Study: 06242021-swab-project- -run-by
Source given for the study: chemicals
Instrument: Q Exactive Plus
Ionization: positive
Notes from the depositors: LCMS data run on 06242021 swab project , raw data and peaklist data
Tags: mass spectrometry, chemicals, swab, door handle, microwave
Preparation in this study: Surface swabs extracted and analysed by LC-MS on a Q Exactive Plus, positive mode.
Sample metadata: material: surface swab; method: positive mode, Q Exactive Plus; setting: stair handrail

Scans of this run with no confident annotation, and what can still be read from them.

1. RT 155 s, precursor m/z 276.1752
61.0242; 5
91.0546; 100 = C7H7+
99.0445; 9
151.1107; 5
184.1331; 16
239.0734; 6
252.8727; 8
Result: Best ion formula, uncertain: C20H22N+.

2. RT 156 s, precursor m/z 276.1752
91.0547; 100 = C7H7+
97.0651; 7
141.0907; 8
143.0936; 5
184.1335; 24
223.0962; 7
223.1336; 6
Result: Best ion formula, uncertain: C20H22N+.

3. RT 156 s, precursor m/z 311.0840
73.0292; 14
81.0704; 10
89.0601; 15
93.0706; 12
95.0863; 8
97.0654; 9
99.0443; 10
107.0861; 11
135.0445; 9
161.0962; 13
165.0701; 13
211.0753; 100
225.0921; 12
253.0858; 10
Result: Candidate ion formulas, none certain: C18H16O3P+ 0.51; C19H16ClO2+ 0.14. Assuming C18H16O3P+: fragment formulas: 165.0701 C13H9+, 107.0861 C8H11+, 93.0706 C7H9+, 81.0704 C6H9+. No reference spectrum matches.
